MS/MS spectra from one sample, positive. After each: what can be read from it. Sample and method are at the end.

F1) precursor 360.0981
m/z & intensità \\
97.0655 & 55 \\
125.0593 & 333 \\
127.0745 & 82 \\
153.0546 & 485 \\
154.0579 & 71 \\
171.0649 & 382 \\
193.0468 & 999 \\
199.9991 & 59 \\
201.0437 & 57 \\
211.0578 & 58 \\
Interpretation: Fragments with one fitting formula: 153.0546 C8H9O3+. No confident formula. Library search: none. Observed at 2.3 min.

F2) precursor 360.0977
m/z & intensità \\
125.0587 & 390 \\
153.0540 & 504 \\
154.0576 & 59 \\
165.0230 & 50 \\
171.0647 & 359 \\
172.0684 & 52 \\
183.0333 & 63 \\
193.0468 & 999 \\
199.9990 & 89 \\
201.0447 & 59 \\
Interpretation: No confident formula. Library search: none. Observed at 2.4 min.

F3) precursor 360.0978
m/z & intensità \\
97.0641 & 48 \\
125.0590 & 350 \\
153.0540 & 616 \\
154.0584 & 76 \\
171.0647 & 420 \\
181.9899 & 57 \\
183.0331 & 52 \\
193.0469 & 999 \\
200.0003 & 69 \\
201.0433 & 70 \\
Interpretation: No confident formula. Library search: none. Observed at 2.4 min.

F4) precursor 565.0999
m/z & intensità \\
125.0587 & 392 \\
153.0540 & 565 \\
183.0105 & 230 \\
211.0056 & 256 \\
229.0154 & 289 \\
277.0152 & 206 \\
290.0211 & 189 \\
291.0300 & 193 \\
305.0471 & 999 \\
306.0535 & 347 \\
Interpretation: Ranked ion formulas (unconfirmed): C23H26NaO13S+, score 0.19. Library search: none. Observed at 2.4 min.

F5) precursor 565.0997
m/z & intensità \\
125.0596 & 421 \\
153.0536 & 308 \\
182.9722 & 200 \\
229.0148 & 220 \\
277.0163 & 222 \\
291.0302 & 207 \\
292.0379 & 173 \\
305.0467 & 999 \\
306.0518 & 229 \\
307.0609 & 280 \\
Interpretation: Fragments with one fitting formula: 125.0596 C7H9O2+. Ranked ion formulas (unconfirmed): C23H26NaO13S+, score 0.24. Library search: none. Observed at 2.4 min.

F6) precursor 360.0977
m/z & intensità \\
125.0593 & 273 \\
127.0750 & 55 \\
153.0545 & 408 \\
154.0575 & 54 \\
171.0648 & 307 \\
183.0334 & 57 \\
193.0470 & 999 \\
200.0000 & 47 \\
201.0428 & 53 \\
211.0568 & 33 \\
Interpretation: Fragments with one fitting formula: 153.0545 C8H9O3+. No confident formula. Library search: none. Observed at 2.5 min.

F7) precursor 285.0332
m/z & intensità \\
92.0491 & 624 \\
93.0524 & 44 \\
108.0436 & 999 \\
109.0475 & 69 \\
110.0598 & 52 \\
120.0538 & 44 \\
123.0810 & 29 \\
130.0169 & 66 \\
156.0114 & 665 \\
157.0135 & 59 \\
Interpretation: No confident formula. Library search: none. Observed at 2.6 min.

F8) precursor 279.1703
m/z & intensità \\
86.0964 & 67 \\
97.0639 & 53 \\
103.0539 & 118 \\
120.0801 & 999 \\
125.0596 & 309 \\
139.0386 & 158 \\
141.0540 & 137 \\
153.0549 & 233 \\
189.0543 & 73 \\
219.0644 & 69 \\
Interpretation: [M+H]+ of C15H22N2O3; a weak lead is Phenylalanylisoleucine, CCC(C)C(NC(=O)C(N)Cc1ccccc1)C(=O)O or something close to it. Class: Carboxylic acids and derivatives. Observed at 2.7 min.
Fragment ions: 153.0549 = C8H9O3+; 141.0540 = C7H9O3+; 139.0386 = C7H7O3+; 125.0596 = C7H9O2+; 120.0801 = C8H10N+; 103.0539 = C8H7+; 97.0639 = C6H9O+; 86.0964 = C5H12N+
Candidates for C15H22N2O3 [M+H]+, with the chance of each: H-Phe-Leu-OH, CC(C)CC(NC(=O)C(N)Cc1ccccc1)C(=O)O, p=0.16; Phenylalanylisoleucine, CCC(C)C(NC(=O)C(N)Cc1ccccc1)C(=O)O, p=0.12; none of these, p=0.72

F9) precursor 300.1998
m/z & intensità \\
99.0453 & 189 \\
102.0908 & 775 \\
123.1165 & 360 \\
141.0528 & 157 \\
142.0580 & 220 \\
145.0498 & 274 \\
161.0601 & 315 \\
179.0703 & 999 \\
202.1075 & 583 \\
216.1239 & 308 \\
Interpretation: Fragments with one fitting formula: 123.1165 C9H15+. No confident formula. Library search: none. Observed at 2.7 min.

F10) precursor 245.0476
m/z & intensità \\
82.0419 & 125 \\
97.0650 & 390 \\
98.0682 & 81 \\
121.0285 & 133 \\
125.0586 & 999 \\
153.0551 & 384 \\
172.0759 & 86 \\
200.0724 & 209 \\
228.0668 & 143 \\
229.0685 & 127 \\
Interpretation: Ion C10H13O5S+, likely [M+H]+ of C10H12O5S; structure open. Observed at 2.7 min.
Fragment ions: 153.0551 = C8H9O3+ (C2H4O2S lost); 125.0586 = C7H9O2+; 121.0285 = C7H5O2+; 97.0650 = C6H9O+

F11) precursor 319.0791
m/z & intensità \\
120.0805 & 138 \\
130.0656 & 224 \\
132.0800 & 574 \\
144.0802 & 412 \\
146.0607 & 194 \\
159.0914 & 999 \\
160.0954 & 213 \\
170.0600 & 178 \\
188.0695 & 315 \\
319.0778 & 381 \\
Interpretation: Fragments with one fitting formula: 144.0802 C10H10N+, 132.0800 C9H10N+, 130.0656 C9H8N+. No confident formula. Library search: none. Observed at 2.8 min.

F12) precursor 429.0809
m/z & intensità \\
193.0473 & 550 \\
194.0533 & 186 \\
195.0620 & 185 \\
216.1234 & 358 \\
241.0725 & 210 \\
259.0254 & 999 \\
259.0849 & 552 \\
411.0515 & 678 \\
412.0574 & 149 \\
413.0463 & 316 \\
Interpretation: No confident formula. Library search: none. Observed at 2.8 min.

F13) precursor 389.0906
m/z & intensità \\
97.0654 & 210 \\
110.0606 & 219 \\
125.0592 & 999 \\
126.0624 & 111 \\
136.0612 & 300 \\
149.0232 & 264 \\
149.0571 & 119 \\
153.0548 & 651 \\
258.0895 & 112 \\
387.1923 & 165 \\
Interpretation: Fragments with one fitting formula: 153.0548 C8H9O3+, 110.0606 C6H8NO+, 97.0654 C6H9O+. No confident formula. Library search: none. Observed at 2.9 min.

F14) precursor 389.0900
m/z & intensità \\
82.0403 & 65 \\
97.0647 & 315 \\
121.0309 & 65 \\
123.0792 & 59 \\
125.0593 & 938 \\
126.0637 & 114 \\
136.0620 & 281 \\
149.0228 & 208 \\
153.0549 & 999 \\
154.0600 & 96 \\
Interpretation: Fragments with one fitting formula: 153.0549 C8H9O3+, 97.0647 C6H9O+. No confident formula. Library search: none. Observed at 2.9 min.

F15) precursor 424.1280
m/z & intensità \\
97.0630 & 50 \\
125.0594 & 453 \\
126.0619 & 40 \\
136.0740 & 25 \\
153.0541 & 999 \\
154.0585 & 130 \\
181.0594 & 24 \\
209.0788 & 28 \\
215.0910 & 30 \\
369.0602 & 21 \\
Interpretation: No confident formula. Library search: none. Observed at 2.9 min.

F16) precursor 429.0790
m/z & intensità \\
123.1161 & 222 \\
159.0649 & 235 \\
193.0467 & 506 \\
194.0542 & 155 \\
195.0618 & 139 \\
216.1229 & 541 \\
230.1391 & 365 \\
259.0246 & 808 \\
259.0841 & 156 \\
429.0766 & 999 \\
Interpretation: Fragments with one fitting formula: 123.1161 C9H15+. No confident formula. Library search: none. Observed at 2.9 min.

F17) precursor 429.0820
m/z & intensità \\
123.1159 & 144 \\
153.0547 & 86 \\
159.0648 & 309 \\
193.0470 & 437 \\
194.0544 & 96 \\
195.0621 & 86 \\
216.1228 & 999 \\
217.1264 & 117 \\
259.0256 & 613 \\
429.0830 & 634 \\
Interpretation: Fragments with one fitting formula: 153.0547 C8H9O3+, 123.1159 C9H15+. No confident formula. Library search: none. Observed at 2.9 min.

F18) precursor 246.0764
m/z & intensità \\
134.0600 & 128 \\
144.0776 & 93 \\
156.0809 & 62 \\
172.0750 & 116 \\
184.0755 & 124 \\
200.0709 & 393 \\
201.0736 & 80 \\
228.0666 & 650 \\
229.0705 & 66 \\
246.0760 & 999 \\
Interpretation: Ion C13H12NO4+, likely [M+H]+ of C13H11NO4; structure open. Observed at 2.9 min.

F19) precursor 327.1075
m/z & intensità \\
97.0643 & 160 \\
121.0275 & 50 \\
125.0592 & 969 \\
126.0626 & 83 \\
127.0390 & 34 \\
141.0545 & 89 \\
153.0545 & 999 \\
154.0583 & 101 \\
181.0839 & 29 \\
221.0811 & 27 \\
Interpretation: Ion C15H19O8+, likely [M+H]+ of C15H18O8; structure open. Observed at 3.0 min.
Fragment ions: 153.0545 = C8H9O3+; 141.0545 = C7H9O3+; 125.0592 = C7H9O2+; 121.0275 = C7H5O2+; 97.0643 = C6H9O+

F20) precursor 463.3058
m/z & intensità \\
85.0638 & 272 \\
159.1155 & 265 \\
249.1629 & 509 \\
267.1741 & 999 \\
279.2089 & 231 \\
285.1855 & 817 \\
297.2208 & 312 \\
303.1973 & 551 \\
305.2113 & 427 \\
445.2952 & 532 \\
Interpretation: Ion C27H43O6+, likely [M+H]+ of C27H42O6; structure open. Class: Steroids and steroid derivatives. Observed at 3.1 min.
Fragment ions: 445.2952 = C27H41O5+ (H2O lost); 305.2113 = C19H29O3+; 297.2208 = C21H29O+; 285.1855 = C19H25O2+; 249.1629 = C19H21+; 159.1155 = C12H15+; 85.0638 = C5H9O+

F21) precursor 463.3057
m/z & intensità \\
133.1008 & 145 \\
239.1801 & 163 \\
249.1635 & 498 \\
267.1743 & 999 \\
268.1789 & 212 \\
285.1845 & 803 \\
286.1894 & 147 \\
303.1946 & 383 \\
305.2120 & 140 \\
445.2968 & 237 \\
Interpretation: Ion C27H43O6+, likely [M+H]+ of C27H42O6; structure open. Class: Steroids and steroid derivatives. Observed at 3.1 min.
Fragment ions: 305.2120 = C19H29O3+; 303.1946 = C19H27O3+; 285.1845 = C19H25O2+; 249.1635 = C19H21+; 239.1801 = C18H23+; 133.1008 = C10H13+

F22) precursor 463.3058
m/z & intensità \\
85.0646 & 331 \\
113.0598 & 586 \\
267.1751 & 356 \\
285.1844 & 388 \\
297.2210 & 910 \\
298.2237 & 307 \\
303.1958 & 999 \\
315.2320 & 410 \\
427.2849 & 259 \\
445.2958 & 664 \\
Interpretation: Ion C27H43O6+, likely [M+H]+ of C27H42O6; structure open. Observed at 3.2 min.
Fragment ions: 445.2958 = C27H41O5+ (H2O lost); 427.2849 = C27H39O4+ (2 H2O lost); 315.2320 = C21H31O2+; 303.1958 = C19H27O3+; 297.2210 = C21H29O+; 285.1844 = C19H25O2+; 113.0598 = C6H9O2+; 85.0646 = C5H9O+

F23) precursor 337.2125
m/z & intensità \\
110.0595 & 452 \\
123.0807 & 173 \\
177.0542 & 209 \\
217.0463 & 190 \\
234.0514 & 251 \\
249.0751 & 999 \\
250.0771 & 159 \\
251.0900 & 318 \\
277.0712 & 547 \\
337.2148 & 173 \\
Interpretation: Ion formula C18H29N2O4+; adduct and structure open. A better scan would help confirm this. Some main peaks are unassigned, so the spectrum may be mixed. Observed at 3.2 min.

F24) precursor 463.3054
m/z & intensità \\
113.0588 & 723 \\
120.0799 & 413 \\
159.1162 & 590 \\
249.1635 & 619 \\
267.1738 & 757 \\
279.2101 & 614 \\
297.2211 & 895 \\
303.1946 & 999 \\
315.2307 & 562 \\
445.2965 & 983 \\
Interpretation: Fragments with one fitting formula: 159.1162 C12H15+, 120.0799 C8H10N+. Ranked ion formulas (unconfirmed): C28H39N4O2+, score 0.12. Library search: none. Observed at 3.3 min.

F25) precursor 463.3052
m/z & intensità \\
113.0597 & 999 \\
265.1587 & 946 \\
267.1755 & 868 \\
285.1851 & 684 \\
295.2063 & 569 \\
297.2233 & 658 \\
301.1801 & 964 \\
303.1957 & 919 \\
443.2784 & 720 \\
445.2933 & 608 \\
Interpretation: Ion C27H43O6+, likely [M+H]+ of C27H42O6; structure open. Observed at 3.3 min.

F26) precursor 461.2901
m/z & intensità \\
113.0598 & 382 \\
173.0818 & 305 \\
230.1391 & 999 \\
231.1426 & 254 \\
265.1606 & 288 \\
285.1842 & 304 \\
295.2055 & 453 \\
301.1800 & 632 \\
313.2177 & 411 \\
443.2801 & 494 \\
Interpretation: Tentative composition C27H41O6+. A better scan would help confirm this. Observed at 3.3 min.
Fragment ions: 443.2801 = C27H39O5+ (H2O lost); 301.1800 = C19H25O3+; 295.2055 = C21H27O+; 285.1842 = C19H25O2+; 113.0598 = C6H9O2+

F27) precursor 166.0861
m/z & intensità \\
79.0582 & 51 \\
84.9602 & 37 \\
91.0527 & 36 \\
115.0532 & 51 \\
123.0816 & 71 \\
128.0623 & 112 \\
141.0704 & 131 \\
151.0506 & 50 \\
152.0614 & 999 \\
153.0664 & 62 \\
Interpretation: Tentative composition C9H12NO2+. Observed at 3.3 min.

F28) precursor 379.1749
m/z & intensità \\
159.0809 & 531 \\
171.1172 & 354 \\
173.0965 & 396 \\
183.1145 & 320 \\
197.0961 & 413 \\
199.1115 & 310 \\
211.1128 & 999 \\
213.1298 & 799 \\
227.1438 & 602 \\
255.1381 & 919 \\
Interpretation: Ion C20H27O7+, likely [M+H]+ of C20H26O7; structure open. Observed at 3.4 min.
Fragment ions: 255.1381 = C17H19O2+; 199.1115 = C14H15O+; 197.0961 = C14H13O+; 173.0965 = C12H13O+; 171.1172 = C13H15+; 159.0809 = C11H11O+

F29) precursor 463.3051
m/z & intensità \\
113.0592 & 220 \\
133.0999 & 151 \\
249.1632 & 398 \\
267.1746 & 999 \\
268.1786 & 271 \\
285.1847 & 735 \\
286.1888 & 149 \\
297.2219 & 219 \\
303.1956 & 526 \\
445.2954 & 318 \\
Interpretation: Ion C27H43O6+, likely [M+H]+ of C27H42O6; structure open. Class: Steroids and steroid derivatives. Observed at 3.4 min.
Fragment ions: 445.2954 = C27H41O5+ (H2O lost); 303.1956 = C19H27O3+; 297.2219 = C21H29O+; 285.1847 = C19H25O2+; 249.1632 = C19H21+; 133.0999 = C10H13+; 113.0592 = C6H9O2+

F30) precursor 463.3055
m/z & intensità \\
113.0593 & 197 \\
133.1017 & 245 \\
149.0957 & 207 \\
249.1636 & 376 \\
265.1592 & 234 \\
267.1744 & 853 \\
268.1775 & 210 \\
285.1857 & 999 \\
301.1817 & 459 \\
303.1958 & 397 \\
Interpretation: Ion C27H43O6+, likely [M+H]+ of C27H42O6; structure open. Class: Steroids and steroid derivatives. Observed at 3.4 min.
Fragment ions: 303.1958 = C19H27O3+; 285.1857 = C19H25O2+; 249.1636 = C19H21+; 149.0957 = C10H13O+; 133.1017 = C10H13+; 113.0593 = C6H9O2+

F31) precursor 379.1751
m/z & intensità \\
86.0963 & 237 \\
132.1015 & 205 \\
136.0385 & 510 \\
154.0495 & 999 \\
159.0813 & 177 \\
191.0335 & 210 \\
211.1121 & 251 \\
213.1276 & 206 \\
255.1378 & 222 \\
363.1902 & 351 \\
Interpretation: Fragments with one fitting formula: 86.0963 C5H12N+. No confident formula. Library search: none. Observed at 3.5 min.

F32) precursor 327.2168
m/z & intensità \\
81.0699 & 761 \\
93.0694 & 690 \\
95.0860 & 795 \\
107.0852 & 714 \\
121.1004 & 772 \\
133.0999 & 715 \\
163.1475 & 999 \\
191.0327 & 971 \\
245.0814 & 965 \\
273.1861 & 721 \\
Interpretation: Ion C18H31O5+, likely [M+H]+ of C18H30O5; structure open. Observed at 3.5 min.
Fragment ions: 163.1475 = C12H19+; 133.0999 = C10H13+; 121.1004 = C9H13+; 107.0852 = C8H11+; 95.0860 = C7H11+; 93.0694 = C7H9+; 81.0699 = C6H9+
Candidates for C18H30O5 [M+H]+, with the chance of each: CC1C(O)C=C2CCCCC2C1CCC(O)CC(O)CC(=O)O, p=0.11; 3,5-dihydroxy-12-(6-methyloxan-2-yl)dodeca-6,9-dienoic acid, CC1CCCC(CCC=CCC=CC(O)CC(O)CC(=O)O)O1, p=0.05; none of these, p=0.84

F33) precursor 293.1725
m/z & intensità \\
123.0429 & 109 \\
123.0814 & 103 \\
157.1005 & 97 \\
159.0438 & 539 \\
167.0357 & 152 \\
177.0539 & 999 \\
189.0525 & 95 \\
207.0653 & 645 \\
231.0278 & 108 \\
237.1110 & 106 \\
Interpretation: Fragments with one fitting formula: 157.1005 C12H13+. No confident formula. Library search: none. Observed at 3.7 min.

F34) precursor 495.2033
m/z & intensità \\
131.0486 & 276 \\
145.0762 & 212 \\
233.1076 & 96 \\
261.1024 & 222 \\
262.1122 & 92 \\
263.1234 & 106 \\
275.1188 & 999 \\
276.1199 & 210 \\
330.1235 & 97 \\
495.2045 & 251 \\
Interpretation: Ion C29H27N4O4+, likely [M+H]+ of C29H26N4O4; structure open. Observed at 3.8 min.

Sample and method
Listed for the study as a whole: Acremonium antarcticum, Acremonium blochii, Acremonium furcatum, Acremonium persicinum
Instrument: impact HD
Study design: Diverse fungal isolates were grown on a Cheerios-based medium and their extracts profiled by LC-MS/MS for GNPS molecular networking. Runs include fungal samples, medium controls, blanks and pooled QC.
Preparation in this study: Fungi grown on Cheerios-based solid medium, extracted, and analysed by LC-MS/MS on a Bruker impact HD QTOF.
Medium: Cheerios-based medium
Material: fungal culture extract
Data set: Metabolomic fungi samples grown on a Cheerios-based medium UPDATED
Keywords: Metabolomic, fungi, Microbes, Cheerios
MassIVE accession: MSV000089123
